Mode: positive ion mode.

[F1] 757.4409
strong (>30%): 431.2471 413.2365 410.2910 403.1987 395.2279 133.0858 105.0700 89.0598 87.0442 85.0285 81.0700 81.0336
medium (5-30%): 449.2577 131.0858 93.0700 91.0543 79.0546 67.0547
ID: Low-mass fragments fit 131.0858 C10H11+, 105.0700 C8H9+, 93.0700 C7H9+, 91.0543 C7H7+, 89.0598 C4H9O2+, 87.0442 C4H7O2+, 85.0285 C4H5O2+, 81.0700 C6H9+, 81.0336 C5H5O+, 79.0546 C6H7+, 67.0547 C5H7+. Possible markers: 91.0543 (benzyl or tropylium), 89.0598 (polyethylene glycol unit). Elutes at 340 s.

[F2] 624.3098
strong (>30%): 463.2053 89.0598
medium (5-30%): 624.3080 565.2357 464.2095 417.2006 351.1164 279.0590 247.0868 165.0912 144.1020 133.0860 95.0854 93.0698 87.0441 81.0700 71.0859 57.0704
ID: Neutral losses: C3H9N to 565.2357. Low-mass fragments fit 144.1020 C7H14NO2+, 95.0854 C7H11+, 93.0698 C7H9+, 89.0598 C4H9O2+, 87.0441 C4H7O2+, 81.0700 C6H9+, 71.0859 C5H11+, 57.0704 C4H9+. Possible markers: 89.0598 (polyethylene glycol unit). Elutes at 345 s.

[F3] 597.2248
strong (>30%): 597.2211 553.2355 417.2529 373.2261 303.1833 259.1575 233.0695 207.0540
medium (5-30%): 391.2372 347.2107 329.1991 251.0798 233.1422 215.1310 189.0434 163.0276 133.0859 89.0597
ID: Neutral losses: CO2 to 553.2355. Low-mass fragments fit 89.0597 C4H9O2+. Possible markers: 89.0597 (polyethylene glycol unit). Elutes at 315 s.

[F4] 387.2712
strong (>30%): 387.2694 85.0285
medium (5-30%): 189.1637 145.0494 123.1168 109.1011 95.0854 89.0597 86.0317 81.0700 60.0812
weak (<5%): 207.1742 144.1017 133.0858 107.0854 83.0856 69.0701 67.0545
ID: Low-mass fragments fit 123.1168 C9H15+, 109.1011 C8H13+, 95.0854 C7H11+, 89.0597 C4H9O2+, 85.0285 C4H5O2+, 81.0700 C6H9+, 60.0812 C3H10N+. Possible markers: 85.0285 (the acylcarnitine marker). Elutes at 328 s.

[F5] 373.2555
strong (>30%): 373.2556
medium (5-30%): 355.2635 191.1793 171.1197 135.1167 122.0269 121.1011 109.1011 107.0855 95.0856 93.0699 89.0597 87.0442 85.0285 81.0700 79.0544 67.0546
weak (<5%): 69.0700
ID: Ion formula C18H38NaO6+; adduct and structure open. Likely class: Organooxygen compounds. This ion alone may not settle the call. Elutes at 325 s.
Fragment ions: m/z 67.0546 C5H7+; m/z 69.0700 C5H9+; m/z 79.0544 C6H7+; m/z 81.0700 C6H9+; m/z 85.0285 C4H5O2+; m/z 87.0442 C4H7O2+; m/z 89.0597 C4H9O2+; m/z 93.0699 C7H9+; m/z 95.0856 C7H11+; m/z 107.0855 C8H11+; m/z 109.1011 C8H13+; m/z 121.1011 C9H13+; m/z 135.1167 C10H15+; m/z 191.1793 C14H23+; m/z 373.2556 precursor

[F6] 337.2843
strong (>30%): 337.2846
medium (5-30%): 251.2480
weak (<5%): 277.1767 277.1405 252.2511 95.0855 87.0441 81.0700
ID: Best ion formula, uncertain: C20H37N2O2+. Elutes at 346 s.
Fragment ions: m/z 87.0441 C4H7O2+; m/z 251.2480 C16H31N2+ (loss of C4H6O2); m/z 337.2846 precursor

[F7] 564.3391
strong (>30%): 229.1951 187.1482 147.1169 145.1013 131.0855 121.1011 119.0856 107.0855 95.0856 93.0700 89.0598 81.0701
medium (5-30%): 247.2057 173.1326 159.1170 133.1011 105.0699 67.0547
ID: Low-mass fragments fit 173.1326 C13H17+, 159.1170 C12H15+, 147.1169 C11H15+, 145.1013 C11H13+, 131.0855 C10H11+, 121.1011 C9H13+, 119.0856 C9H11+, 107.0855 C8H11+, 105.0699 C8H9+, 95.0856 C7H11+, 93.0700 C7H9+, 89.0598 C4H9O2+, 81.0701 C6H9+, 67.0547 C5H7+. Possible markers: 89.0598 (polyethylene glycol unit). Candidate ion formulas, none certain: C27H50NO11+ (score 0.23, explains 100%). Elutes at 336 s.

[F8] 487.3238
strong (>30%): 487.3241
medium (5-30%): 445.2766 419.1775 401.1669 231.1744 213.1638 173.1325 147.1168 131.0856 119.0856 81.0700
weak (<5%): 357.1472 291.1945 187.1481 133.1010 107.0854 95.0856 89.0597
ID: C24H48NaO8+; most likely C24H48O8 as [M+Na]+. No structure assigned. This ion alone may not settle the call. Elutes at 330 s.
Fragment ions: m/z 81.0700 C6H9+; m/z 89.0597 C4H9O2+; m/z 95.0856 C7H11+; m/z 107.0854 C8H11+; m/z 119.0856 C9H11+; m/z 131.0856 C10H11+; m/z 147.1168 C11H15+; m/z 173.1325 C13H17+; m/z 187.1481 C14H19+; m/z 213.1638 C16H21+; m/z 231.1744 C16H23O+; m/z 445.2766 C21H42NaO8+ (loss of C3H6); m/z 487.3241 precursor

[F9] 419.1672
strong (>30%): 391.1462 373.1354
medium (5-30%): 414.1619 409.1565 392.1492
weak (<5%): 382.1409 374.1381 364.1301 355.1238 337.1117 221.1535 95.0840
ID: Best ion formula, uncertain: C20H28NaO8+. This ion alone may not settle the call. Some main peaks are unassigned, so the spectrum may be mixed. Elutes at 311 s.

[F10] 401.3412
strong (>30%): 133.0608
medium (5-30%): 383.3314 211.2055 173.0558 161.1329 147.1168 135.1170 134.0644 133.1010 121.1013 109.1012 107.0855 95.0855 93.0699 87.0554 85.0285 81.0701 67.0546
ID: Ion formula C27H45O2+; adduct and structure open. Some main peaks are unassigned, so the spectrum may be mixed. Elutes at 344 s.

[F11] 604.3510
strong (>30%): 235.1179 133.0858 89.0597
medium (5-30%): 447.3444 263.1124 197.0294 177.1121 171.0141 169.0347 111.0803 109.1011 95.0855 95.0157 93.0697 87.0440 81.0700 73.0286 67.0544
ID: Low-mass fragments fit 111.0803 C7H11O+, 109.1011 C8H13+, 95.0855 C7H11+, 93.0697 C7H9+, 89.0597 C4H9O2+, 87.0440 C4H7O2+, 81.0700 C6H9+, 73.0286 C3H5O2+, 67.0544 C5H7+. Possible markers: 89.0597 (polyethylene glycol unit). Candidate ion formulas, none certain: C30H54NO9S+ (score 0.10, explains 93%). Elutes at 327 s.

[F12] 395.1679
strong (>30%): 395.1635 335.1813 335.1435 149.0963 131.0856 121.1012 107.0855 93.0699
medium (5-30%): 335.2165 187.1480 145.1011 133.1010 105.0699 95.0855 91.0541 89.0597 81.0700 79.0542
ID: Low-mass fragments fit 149.0963 C10H13O+, 145.1011 C11H13+, 131.0856 C10H11+, 121.1012 C9H13+, 107.0855 C8H11+, 105.0699 C8H9+, 95.0855 C7H11+, 93.0699 C7H9+, 91.0541 C7H7+, 89.0597 C4H9O2+, 81.0700 C6H9+, 79.0542 C6H7+. Possible markers: 91.0541 (benzyl or tropylium), 89.0597 (polyethylene glycol unit). Elutes at 326 s.

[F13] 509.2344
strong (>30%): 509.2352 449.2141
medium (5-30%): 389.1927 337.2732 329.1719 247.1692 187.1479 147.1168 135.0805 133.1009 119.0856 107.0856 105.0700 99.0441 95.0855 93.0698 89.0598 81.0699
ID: Best ion formula, uncertain: C24H38NaO10+. Elutes at 336 s.
Fragment ions: m/z 81.0699 C6H9+; m/z 89.0598 C4H9O2+; m/z 93.0698 C7H9+; m/z 95.0855 C7H11+; m/z 99.0441 C5H7O2+; m/z 105.0700 C8H9+; m/z 107.0856 C8H11+; m/z 119.0856 C9H11+; m/z 135.0805 C9H11O+; m/z 147.1168 C11H15+; m/z 187.1479 C14H19+; m/z 247.1692 C16H23O2+; m/z 329.1719 C18H26NaO4+; m/z 337.2732 C21H37O3+; m/z 389.1927 C20H30NaO6+; m/z 449.2141 C22H34NaO8+ (loss of C2H4O2); m/z 509.2352 precursor

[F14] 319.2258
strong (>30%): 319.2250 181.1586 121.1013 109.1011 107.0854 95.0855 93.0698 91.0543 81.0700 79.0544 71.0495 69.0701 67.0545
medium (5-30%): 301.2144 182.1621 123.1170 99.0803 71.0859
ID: Neutral losses: H2O to 301.2144. Low-mass fragments fit 123.1170 C9H15+, 121.1013 C9H13+, 109.1011 C8H13+, 107.0854 C8H11+, 99.0803 C6H11O+, 95.0855 C7H11+, 93.0698 C7H9+, 91.0543 C7H7+, 81.0700 C6H9+, 79.0544 C6H7+, 71.0859 C5H11+, 71.0495 C4H7O+, 69.0701 C5H9+, 67.0545 C5H7+. Possible markers: 91.0543 (benzyl or tropylium). Elutes at 349 s.

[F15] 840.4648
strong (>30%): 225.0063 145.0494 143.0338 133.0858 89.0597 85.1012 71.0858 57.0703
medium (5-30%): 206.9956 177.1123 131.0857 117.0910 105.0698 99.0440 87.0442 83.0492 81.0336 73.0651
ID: Best ion formula, uncertain: C36H74NO18S+. Elutes at 321 s.
Fragment ions: m/z 57.0703 C4H9+; m/z 71.0858 C5H11+; m/z 73.0651 C4H9O+; m/z 81.0336 C5H5O+; m/z 83.0492 C5H7O+; m/z 85.1012 C6H13+; m/z 87.0442 C4H7O2+; m/z 89.0597 C4H9O2+; m/z 99.0440 C5H7O2+; m/z 105.0698 C8H9+; m/z 117.0910 C6H13O2+; m/z 131.0857 C10H11+; m/z 143.0338 C6H7O4+; m/z 145.0494 C6H9O4+; m/z 177.1123 C8H17O4+; m/z 206.9956 C6H7O6S+; m/z 225.0063 C6H9O7S+

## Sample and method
Source: Homo sapiens
Acquired on: Q Exactive
Study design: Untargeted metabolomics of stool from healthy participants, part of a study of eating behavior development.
Extract: ethanol-water (9:1)
Clinical group: healthy
Material: stool
Method: C18 RP-UHPLC, Q Exactive, positive mode
Study: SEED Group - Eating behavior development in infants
Keywords: Metabolomics
